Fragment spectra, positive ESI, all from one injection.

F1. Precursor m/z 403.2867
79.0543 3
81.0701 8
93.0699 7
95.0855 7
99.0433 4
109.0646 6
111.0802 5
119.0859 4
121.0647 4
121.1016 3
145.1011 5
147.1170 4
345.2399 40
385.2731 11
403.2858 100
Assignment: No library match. Formula: undetermined. Fragments with one fitting formula: 147.1170 C11H15+, 145.1011 C11H13+, 121.1016 C9H13+, 121.0647 C8H9O+, 119.0859 C9H11+, 111.0802 C7H11O+, 109.0646 C7H9O+, 95.0855 C7H11+, 93.0699 C7H9+, 81.0701 C6H9+, 79.0543 C6H7+. Elutes at 5.3 min.

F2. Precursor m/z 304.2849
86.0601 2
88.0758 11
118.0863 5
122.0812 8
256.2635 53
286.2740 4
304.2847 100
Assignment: [M+H]+ of C17H37NO3; a weak lead is N,N-bis(2-hydroxyethyl)tridecan-1-amine oxide, CCCCCCCCCCCCC[N+]([O-])(CCO)CCO or something close to it. (p = 0.67). Elutes at 5.1 min.
Possible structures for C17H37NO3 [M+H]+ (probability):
0.67 N,N-bis(2-hydroxyethyl)tridecan-1-amine oxide, CCCCCCCCCCCCC[N+]([O-])(CCO)CCO
0.33 other
Assigned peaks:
m/z 88.0758 C4H10NO+
m/z 118.0863 C5H12NO2+ loss of C12H26O
m/z 122.0812 C4H12NO3+ loss of C13H26
m/z 256.2635 C16H34NO+ loss of CH4O2
m/z 286.2740 C17H36NO2+ loss of H2O
m/z 304.2847 C17H38NO3+ (precursor)

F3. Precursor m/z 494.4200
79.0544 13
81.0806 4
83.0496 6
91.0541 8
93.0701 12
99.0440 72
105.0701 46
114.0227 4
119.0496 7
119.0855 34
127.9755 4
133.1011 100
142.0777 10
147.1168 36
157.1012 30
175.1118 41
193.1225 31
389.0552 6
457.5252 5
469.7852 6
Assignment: Likely formula C30H52O4 ([M+NH4]+, ion C30H56NO4+). (p = 0.80). Elutes at 8.8 min.
Assigned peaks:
m/z 79.0544 C6H7+
m/z 83.0496 C5H7O+
m/z 91.0541 C7H7+
m/z 93.0701 C7H9+
m/z 99.0440 C5H7O2+
m/z 105.0701 C8H9+
m/z 119.0496 C8H7O+
m/z 119.0855 C9H11+
m/z 133.1011 C10H13+
m/z 142.0777 C11H10+•
m/z 147.1168 C11H15+
m/z 157.1012 C12H13+
m/z 175.1118 C12H15O+
m/z 193.1225 C12H17O2+

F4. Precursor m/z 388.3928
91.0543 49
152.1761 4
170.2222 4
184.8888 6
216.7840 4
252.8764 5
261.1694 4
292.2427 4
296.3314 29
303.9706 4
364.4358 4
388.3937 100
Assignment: [M]+ of C27H50N; probably N-Benzyldimethylstearyl ammonium, CCCCCCCCCCCCCCCCCC[N+](C)(C)Cc1ccccc1 or a near isomer. A better scan would help confirm this. (p = 0.87). Elutes at 9.7 min.
Possible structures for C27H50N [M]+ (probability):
0.87 N-Benzyldimethylstearyl ammonium, CCCCCCCCCCCCCCCCCC[N+](C)(C)Cc1ccccc1
0.13 other
Assigned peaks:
m/z 91.0543 C7H7+
m/z 296.3314 C20H42N+ loss of C7H8
m/z 388.3937 C27H50N+ (precursor)

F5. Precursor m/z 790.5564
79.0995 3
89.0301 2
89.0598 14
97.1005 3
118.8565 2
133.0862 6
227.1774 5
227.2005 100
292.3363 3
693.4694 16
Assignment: [M+NH4]+ of C38H76O15; probably CCCCCCCCCCCC(=O)OCCOCCOCCOCCOCCOCCOCCOCCOCCOCCOCCOCCOCCO or a near isomer. (p = 0.70). Elutes at 6.2 min.
Possible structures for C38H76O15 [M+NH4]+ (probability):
0.70 CCCCCCCCCCCC(=O)OCCOCCOCCOCCOCCOCCOCCOCCOCCOCCOCCOCCOCCO
0.30 other
Assigned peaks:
m/z 89.0598 C4H9O2+
m/z 133.0862 C6H13O3+
m/z 227.2005 C14H27O2+

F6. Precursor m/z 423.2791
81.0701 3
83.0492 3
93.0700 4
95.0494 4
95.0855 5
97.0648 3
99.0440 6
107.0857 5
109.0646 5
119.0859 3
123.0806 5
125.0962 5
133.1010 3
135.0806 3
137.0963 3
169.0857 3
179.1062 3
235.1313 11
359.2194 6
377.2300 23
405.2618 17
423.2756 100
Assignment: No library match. Formula: undetermined. Fragments with one fitting formula: 137.0963 C9H13O+, 135.0806 C9H11O+, 133.1010 C10H13+, 125.0962 C8H13O+, 123.0806 C8H11O+, 119.0859 C9H11+, 109.0646 C7H9O+, 107.0857 C8H11+, 99.0440 C5H7O2+, 97.0648 C6H9O+, 95.0855 C7H11+, 95.0494 C6H7O+, 93.0700 C7H9+, 83.0492 C5H7O+, 81.0701 C6H9+. Elutes at 4.4 min.

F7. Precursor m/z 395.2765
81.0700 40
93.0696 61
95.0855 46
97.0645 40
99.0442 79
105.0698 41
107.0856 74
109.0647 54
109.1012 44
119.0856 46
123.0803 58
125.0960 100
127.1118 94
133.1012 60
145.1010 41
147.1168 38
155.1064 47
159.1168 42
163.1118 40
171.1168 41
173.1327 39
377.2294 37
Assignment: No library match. Ranked ion formulas (unconfirmed): C18H39N2O7+ 0.10. Fragments with one fitting formula: 173.1327 C13H17+, 171.1168 C13H15+, 163.1118 C11H15O+, 159.1168 C12H15+, 155.1064 C9H15O2+, 147.1168 C11H15+, 145.1010 C11H13+, 133.1012 C10H13+, 127.1118 C8H15O+, 125.0960 C8H13O+, 123.0803 C8H11O+, 119.0856 C9H11+, 109.1012 C8H13+, 109.0647 C7H9O+, 107.0856 C8H11+, 105.0698 C8H9+, 99.0442 C5H7O2+, 97.0645 C6H9O+, 95.0855 C7H11+, 93.0696 C7H9+, 81.0700 C6H9+. Elutes at 4.1 min.

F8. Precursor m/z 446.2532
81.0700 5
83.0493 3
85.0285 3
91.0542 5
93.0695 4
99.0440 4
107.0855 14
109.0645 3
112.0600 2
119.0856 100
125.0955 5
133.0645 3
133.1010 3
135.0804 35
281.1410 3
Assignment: Likely formula C25H32O6 ([M+NH4]+, ion C25H36NO6+). (p = 0.89). Elutes at 5.2 min.
Possible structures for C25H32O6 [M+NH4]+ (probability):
0.13 Cc1ccc(C2OC(C(O)CO)C3OC(c4ccc(C)c(C)c4)OC(C)C3O2)cc1C
0.09 Cc1ccc(C2OC3COC(c4ccc(C(C)C)cc4)OC3C(C(O)CO)O2)cc1C
0.05 Cc1ccc(C2OCC3OC(c4ccc(C(C)C)cc4)OC(C(O)CO)C3O2)cc1C
0.73 other
Assigned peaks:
m/z 81.0700 C6H9+
m/z 91.0542 C7H7+
m/z 107.0855 C8H11+
m/z 119.0856 C9H11+
m/z 125.0955 C8H13O+
m/z 135.0804 C9H11O+

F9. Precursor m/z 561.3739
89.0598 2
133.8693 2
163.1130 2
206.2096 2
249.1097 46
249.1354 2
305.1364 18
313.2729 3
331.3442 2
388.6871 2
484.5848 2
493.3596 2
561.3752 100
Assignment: Best ion formula, uncertain: C31H54NaO7+. (p = 0.69). Elutes at 8.0 min.
Assigned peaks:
m/z 249.1097 C12H18NaO4+
m/z 305.1364 C15H22NaO5+
m/z 313.2729 C19H37O3+
m/z 561.3752 C31H54NaO7+ (precursor)

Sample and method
Organism listed for the study: Homo sapiens
Acquired on: Q Exactive
Study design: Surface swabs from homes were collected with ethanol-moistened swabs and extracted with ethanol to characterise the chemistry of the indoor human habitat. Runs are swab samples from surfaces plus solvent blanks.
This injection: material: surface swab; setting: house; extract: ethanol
Data set: Homechem LCMS data
